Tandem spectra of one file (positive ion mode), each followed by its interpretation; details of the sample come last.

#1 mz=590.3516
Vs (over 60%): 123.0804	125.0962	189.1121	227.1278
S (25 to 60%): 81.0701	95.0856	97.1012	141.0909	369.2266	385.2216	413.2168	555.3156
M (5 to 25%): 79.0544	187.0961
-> Tentative composition C29H52NO11+. RT 5.0 min.
Fragment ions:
  79.0544: C6H7+
  81.0701: C6H9+
  95.0856: C7H11+
  97.1012: C7H13+
  141.0909: C8H13O2+
  187.0961: C9H15O4+
  189.1121: C9H17O4+
  227.1278: C12H19O4+
  369.2266: C20H33O6+
  385.2216: C20H33O7+
  413.2168: C21H33O8+
  555.3156: C29H47O10+

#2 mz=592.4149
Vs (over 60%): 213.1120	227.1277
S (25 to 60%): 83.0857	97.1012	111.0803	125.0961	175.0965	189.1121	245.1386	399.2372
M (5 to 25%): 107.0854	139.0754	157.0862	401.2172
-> Low-mass fragments fit 157.0862 C8H13O3+, 111.0803 C7H11O+, 107.0854 C8H11+, 97.1012 C7H13+, 83.0857 C6H11+. No formula scored well. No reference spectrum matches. RT 4.8 min.

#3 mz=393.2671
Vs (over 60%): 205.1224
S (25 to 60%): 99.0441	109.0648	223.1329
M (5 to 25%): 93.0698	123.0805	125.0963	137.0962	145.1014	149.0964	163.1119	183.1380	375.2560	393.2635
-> Losses from the precursor: H2O to 375.2560. Candidate ion formulas, none certain: C20H41O5S+ 0.54. The first would be C20H40O5S as [M+H]+. Under C20H41O5S+: fragment formulas: 375.2560 C20H39O4S+, 205.1224 C13H17O2+, 183.1380 C11H19O2+, 163.1119 C11H15O+, 149.0964 C10H13O+, 145.1014 C11H13+, 137.0962 C9H13O+, 109.0648 C7H9O+, 99.0441 C5H7O2+, 93.0698 C7H9+. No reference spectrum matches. RT 4.9 min.

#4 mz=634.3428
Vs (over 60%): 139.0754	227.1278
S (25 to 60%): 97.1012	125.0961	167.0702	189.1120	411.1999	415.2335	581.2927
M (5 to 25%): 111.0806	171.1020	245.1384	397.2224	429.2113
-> Tentative composition C30H52NO13+. RT 4.8 min.
Fragment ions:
  97.1012: C7H13+
  111.0806: C7H11O+
  139.0754: C8H11O2+
  167.0702: C9H11O3+
  171.1020: C9H15O3+
  189.1120: C9H17O4+
  227.1278: C12H19O4+
  245.1384: C12H21O5+
  397.2224: C21H33O7+
  411.1999: C21H31O8+
  415.2335: C21H35O8+
  429.2113: C21H33O9+

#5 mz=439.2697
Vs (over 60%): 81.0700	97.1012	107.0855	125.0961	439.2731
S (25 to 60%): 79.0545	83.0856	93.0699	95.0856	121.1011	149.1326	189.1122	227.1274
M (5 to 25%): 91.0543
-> Candidate ion formulas, none certain: C24H39O7+ 0.76. Under C24H39O7+: fragment formulas: 227.1274 C12H19O4+, 189.1122 C9H17O4+, 149.1326 C11H17+, 107.0855 C8H11+, 97.1012 C7H13+, 95.0856 C7H11+, 93.0699 C7H9+, 91.0543 C7H7+, 83.0856 C6H11+, 81.0700 C6H9+, 79.0545 C6H7+. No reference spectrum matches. RT 4.8 min.

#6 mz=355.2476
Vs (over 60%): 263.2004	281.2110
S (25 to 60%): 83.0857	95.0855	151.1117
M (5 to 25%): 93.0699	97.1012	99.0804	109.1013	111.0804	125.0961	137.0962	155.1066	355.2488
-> Likely formula C20H34O5 ([M+H]+, ion C20H35O5+). RT 4.9 min.
Fragment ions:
  83.0857: C6H11+
  93.0699: C7H9+
  95.0855: C7H11+
  97.1012: C7H13+
  99.0804: C6H11O+
  109.1013: C8H13+
  111.0804: C7H11O+
  137.0962: C9H13O+
  151.1117: C10H15O+
  155.1066: C9H15O2+
  263.2004: C17H27O2+
  281.2110: C17H29O3+
  355.2488: C20H35O5+ (precursor)

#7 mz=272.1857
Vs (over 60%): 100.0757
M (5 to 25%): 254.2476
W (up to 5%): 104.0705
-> Tentative composition C14H26NO4+. RT 5.0 min.
Fragment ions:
  100.0757: C5H10NO+

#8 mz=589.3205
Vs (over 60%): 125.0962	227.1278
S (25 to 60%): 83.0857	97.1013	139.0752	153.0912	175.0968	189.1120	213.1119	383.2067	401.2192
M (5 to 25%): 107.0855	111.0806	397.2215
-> Tentative composition C29H49O12+. RT 5.0 min.
Fragment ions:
  83.0857: C6H11+
  97.1013: C7H13+
  107.0855: C8H11+
  111.0806: C7H11O+
  139.0752: C8H11O2+
  153.0912: C9H13O2+
  175.0968: C8H15O4+
  189.1120: C9H17O4+
  213.1119: C11H17O4+
  227.1278: C12H19O4+
  383.2067: C20H31O7+
  397.2215: C21H33O7+

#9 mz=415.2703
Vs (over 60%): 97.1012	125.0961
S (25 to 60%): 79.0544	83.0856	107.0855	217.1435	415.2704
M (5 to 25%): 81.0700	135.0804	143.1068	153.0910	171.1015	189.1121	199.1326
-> Tentative composition C22H39O7+. This ion alone may not settle the call. RT 5.0 min.
Fragment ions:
  79.0544: C6H7+
  81.0700: C6H9+
  83.0856: C6H11+
  97.1012: C7H13+
  107.0855: C8H11+
  143.1068: C8H15O2+
  153.0910: C9H13O2+
  171.1015: C9H15O3+
  189.1121: C9H17O4+
  199.1326: C11H19O3+
  217.1435: C11H21O4+
  415.2704: C22H39O7+ (precursor)

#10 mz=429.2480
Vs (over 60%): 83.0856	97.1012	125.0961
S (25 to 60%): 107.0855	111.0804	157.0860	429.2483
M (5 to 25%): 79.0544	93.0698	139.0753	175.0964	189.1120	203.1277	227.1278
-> Tentative composition C22H37O8+. RT 4.9 min.
Fragment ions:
  79.0544: C6H7+
  83.0856: C6H11+
  93.0698: C7H9+
  97.1012: C7H13+
  107.0855: C8H11+
  111.0804: C7H11O+
  139.0753: C8H11O2+
  157.0860: C8H13O3+
  175.0964: C8H15O4+
  189.1120: C9H17O4+
  203.1277: C10H19O4+
  227.1278: C12H19O4+
  429.2483: C22H37O8+ (precursor)

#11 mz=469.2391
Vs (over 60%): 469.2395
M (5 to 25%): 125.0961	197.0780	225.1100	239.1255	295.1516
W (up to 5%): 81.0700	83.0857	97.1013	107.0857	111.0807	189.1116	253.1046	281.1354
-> Likely formula C22H38O9 ([M+Na]+, ion C22H38NaO9+). RT 4.9 min.
Fragment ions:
  81.0700: C6H9+
  83.0857: C6H11+
  97.1013: C7H13+
  107.0857: C8H11+
  111.0807: C7H11O+
  189.1116: C9H17O4+
  197.0780: C8H14NaO4+
  225.1100: C10H18NaO4+
  239.1255: C11H20NaO4+
  253.1046: C11H18NaO5+
  281.1354: C13H22NaO5+
  295.1516: C14H24NaO5+
  469.2395: C22H38NaO9+ (precursor)

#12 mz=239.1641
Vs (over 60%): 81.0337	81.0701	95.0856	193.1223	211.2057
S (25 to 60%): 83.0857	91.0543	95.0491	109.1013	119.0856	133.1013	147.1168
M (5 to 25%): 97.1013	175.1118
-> Likely formula C14H22O3 ([M+H]+, ion C14H23O3+). RT 4.9 min.
Fragment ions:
  81.0337: C5H5O+
  81.0701: C6H9+
  83.0857: C6H11+
  91.0543: C7H7+
  95.0491: C6H7O+
  95.0856: C7H11+
  97.1013: C7H13+
  109.1013: C8H13+
  119.0856: C9H11+
  133.1013: C10H13+
  147.1168: C11H15+
  175.1118: C12H15O+
  193.1223: C12H17O2+
Ranked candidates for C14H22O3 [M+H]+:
  CCOC(=O)CCCCCCCc1ccco1 (in silico) 13%
  ethyl 7-(2-oxocyclopent-3-en-1-yl)heptanoate, CCOC(=O)CCCCCCC1CC=CC1=O 3%
  none of these 84%

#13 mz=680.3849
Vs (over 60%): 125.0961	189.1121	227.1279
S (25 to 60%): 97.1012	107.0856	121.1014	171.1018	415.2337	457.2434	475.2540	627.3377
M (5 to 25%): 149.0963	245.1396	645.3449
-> Tentative composition C32H58NO14+. RT 4.8 min.
Fragment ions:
  97.1012: C7H13+
  107.0856: C8H11+
  149.0963: C10H13O+
  171.1018: C9H15O3+
  189.1121: C9H17O4+
  227.1279: C12H19O4+
  415.2337: C21H35O8+
  457.2434: C23H37O9+
  475.2540: C23H39O10+
  627.3377: C32H51O12+

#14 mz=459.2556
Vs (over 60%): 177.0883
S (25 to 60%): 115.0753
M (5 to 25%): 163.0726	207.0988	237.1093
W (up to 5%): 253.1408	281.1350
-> Low-mass fragments fit 115.0753 C6H11O2+. Candidate ion formulas, none certain: C21H40NaO9+ 0.36. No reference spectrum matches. RT 4.9 min.

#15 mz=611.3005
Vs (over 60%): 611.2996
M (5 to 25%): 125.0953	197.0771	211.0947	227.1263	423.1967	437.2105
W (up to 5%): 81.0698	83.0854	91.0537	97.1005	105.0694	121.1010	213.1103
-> Low-mass fragments fit 105.0694 C8H9+, 91.0537 C7H7+, 83.0854 C6H11+, 81.0698 C6H9+. Commonly read as 91.0537 (benzyl or tropylium), though other structures fit. No formula scored well. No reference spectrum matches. RT 5.1 min.

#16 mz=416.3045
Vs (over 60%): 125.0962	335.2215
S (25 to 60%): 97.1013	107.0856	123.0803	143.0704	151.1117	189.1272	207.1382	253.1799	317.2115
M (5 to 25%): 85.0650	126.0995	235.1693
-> Low-mass fragments fit 151.1117 C10H15O+, 143.0704 C7H11O3+, 107.0856 C8H11+, 97.1013 C7H13+, 85.0650 C5H9O+. No formula scored well. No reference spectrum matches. RT 4.8 min.

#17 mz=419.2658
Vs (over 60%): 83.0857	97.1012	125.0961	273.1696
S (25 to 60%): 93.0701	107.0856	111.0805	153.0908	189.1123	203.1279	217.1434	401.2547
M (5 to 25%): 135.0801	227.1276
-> Losses from the precursor: H2O to 401.2547. Low-mass fragments fit 111.0805 C7H11O+, 107.0856 C8H11+, 97.1012 C7H13+, 93.0701 C7H9+, 83.0857 C6H11+. No formula scored well. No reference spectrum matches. RT 4.9 min.

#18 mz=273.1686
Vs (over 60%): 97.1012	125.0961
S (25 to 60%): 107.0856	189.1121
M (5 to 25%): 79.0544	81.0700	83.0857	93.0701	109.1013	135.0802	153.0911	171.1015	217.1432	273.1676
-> Likely formula C14H24O5 ([M+H]+, ion C14H25O5+). RT 5.0 min.
Fragment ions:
  79.0544: C6H7+
  81.0700: C6H9+
  83.0857: C6H11+
  93.0701: C7H9+
  97.1012: C7H13+
  107.0856: C8H11+
  109.1013: C8H13+
  153.0911: C9H13O2+
  171.1015: C9H15O3+
  189.1121: C9H17O4+
  217.1432: C11H21O4+
  273.1676: C14H25O5+ (precursor)

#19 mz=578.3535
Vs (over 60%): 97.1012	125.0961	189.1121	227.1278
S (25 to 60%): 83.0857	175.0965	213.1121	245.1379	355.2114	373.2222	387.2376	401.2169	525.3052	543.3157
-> Tentative composition C28H52NO11+. RT 4.9 min.
Fragment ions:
  83.0857: C6H11+
  97.1012: C7H13+
  175.0965: C8H15O4+
  189.1121: C9H17O4+
  213.1121: C11H17O4+
  227.1278: C12H19O4+
  245.1379: C12H21O5+
  355.2114: C19H31O6+
  373.2222: C19H33O7+
  387.2376: C20H35O7+
  401.2169: C20H33O8+
  525.3052: C28H45O9+
  543.3157: C28H47O10+

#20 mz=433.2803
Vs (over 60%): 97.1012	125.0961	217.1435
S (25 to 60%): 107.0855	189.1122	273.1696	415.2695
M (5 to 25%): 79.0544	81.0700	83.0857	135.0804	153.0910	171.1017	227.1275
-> Tentative composition C22H41O8+. RT 5.0 min.
Fragment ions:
  79.0544: C6H7+
  81.0700: C6H9+
  83.0857: C6H11+
  97.1012: C7H13+
  107.0855: C8H11+
  153.0910: C9H13O2+
  171.1017: C9H15O3+
  189.1122: C9H17O4+
  217.1435: C11H21O4+
  227.1275: C12H19O4+
  273.1696: C14H25O5+
  415.2695: C22H39O7+

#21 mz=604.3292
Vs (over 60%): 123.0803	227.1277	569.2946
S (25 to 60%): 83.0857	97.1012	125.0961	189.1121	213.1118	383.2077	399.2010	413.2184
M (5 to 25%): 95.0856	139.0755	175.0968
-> Low-mass fragments fit 97.1012 C7H13+, 95.0856 C7H11+, 83.0857 C6H11+. No formula scored well. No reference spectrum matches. RT 4.9 min.

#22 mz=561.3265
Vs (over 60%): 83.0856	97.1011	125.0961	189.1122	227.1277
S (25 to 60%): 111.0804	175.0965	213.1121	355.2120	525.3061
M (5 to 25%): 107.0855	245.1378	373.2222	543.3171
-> Tentative composition C28H49O11+. RT 4.9 min.
Fragment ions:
  83.0856: C6H11+
  97.1011: C7H13+
  107.0855: C8H11+
  111.0804: C7H11O+
  175.0965: C8H15O4+
  189.1122: C9H17O4+
  213.1121: C11H17O4+
  227.1277: C12H19O4+
  245.1378: C12H21O5+
  355.2120: C19H31O6+
  373.2222: C19H33O7+
  525.3061: C28H45O9+
  543.3171: C28H47O10+

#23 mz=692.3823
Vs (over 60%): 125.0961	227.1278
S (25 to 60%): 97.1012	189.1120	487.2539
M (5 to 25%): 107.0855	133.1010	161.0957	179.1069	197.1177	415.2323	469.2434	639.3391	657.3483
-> Tentative composition C33H58NO14+. A better scan would help confirm this. RT 5.0 min.
Fragment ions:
  97.1012: C7H13+
  107.0855: C8H11+
  133.1010: C10H13+
  161.0957: C11H13O+
  179.1069: C11H15O2+
  189.1120: C9H17O4+
  197.1177: C11H17O3+
  227.1278: C12H19O4+
  415.2323: C21H35O8+
  469.2434: C24H37O9+
  487.2539: C24H39O10+
  639.3391: C33H51O12+
  657.3483: C33H53O13+

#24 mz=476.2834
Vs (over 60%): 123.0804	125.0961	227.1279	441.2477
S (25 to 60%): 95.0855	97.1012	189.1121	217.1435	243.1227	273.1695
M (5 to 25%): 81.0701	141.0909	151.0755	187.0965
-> Low-mass fragments fit 141.0909 C8H13O2+, 97.1012 C7H13+, 95.0855 C7H11+, 81.0701 C6H9+. No formula scored well. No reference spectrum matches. RT 5.0 min.

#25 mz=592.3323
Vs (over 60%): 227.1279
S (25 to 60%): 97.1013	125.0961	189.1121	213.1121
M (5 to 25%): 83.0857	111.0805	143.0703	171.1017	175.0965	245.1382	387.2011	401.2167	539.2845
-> Tentative composition C28H50NO12+. RT 4.9 min.
Fragment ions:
  83.0857: C6H11+
  97.1013: C7H13+
  111.0805: C7H11O+
  143.0703: C7H11O3+
  171.1017: C9H15O3+
  175.0965: C8H15O4+
  189.1121: C9H17O4+
  213.1121: C11H17O4+
  227.1279: C12H19O4+
  245.1382: C12H21O5+
  387.2011: C19H31O8+
  401.2167: C20H33O8+
  539.2845: C28H43O10+

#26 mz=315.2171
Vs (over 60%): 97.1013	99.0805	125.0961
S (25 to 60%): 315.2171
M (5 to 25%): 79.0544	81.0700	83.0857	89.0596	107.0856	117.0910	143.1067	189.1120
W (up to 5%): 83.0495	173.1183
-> Tentative composition C17H31O5+. RT 5.1 min.
Fragment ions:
  79.0544: C6H7+
  81.0700: C6H9+
  83.0495: C5H7O+
  83.0857: C6H11+
  97.1013: C7H13+
  99.0805: C6H11O+
  107.0856: C8H11+
  117.0910: C6H13O2+
  143.1067: C8H15O2+
  189.1120: C9H17O4+
  315.2171: C17H31O5+ (precursor)

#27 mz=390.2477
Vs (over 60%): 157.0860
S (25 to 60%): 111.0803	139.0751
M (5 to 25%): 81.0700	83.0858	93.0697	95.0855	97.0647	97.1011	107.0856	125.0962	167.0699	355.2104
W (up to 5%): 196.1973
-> Losses from the precursor: H2O + NH3 to 355.2104. Candidate ion formulas, none certain: C19H36NO7+ 0.59. Under C19H36NO7+: peaks explained: 355.2104 C19H31O6+, 167.0699 C9H11O3+, 157.0860 C8H13O3+, 139.0751 C8H11O2+, 111.0803 C7H11O+, 107.0856 C8H11+, 97.1011 C7H13+, 97.0647 C6H9O+, 95.0855 C7H11+, 93.0697 C7H9+, 83.0858 C6H11+, 81.0700 C6H9+. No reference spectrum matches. RT 5.0 min.

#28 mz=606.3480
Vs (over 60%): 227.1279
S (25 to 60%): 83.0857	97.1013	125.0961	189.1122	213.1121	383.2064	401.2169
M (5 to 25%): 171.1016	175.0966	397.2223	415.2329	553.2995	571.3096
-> Tentative composition C29H52NO12+. RT 5.0 min.
Fragment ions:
  83.0857: C6H11+
  97.1013: C7H13+
  171.1016: C9H15O3+
  175.0966: C8H15O4+
  189.1122: C9H17O4+
  213.1121: C11H17O4+
  227.1279: C12H19O4+
  383.2064: C20H31O7+
  397.2223: C21H33O7+
  401.2169: C20H33O8+
  415.2329: C21H35O8+
  553.2995: C29H45O10+
  571.3096: C29H47O11+

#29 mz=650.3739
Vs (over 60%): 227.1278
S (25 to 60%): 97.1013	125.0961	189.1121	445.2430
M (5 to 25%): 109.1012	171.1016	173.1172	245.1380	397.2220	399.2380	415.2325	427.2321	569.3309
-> Tentative composition C31H56NO13+. RT 5.0 min.
Fragment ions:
  97.1013: C7H13+
  109.1012: C8H13+
  171.1016: C9H15O3+
  173.1172: C9H17O3+
  189.1121: C9H17O4+
  227.1278: C12H19O4+
  245.1380: C12H21O5+
  397.2220: C21H33O7+
  399.2380: C21H35O7+
  415.2325: C21H35O8+
  427.2321: C22H35O8+
  445.2430: C22H37O9+
  569.3309: C30H49O10+

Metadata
Study organism: Homo sapiens
MS platform: Q Exactive
Extract: ethanol
Setting: house
Material: surface swab
Dataset: Homechem LCMS data
Accession: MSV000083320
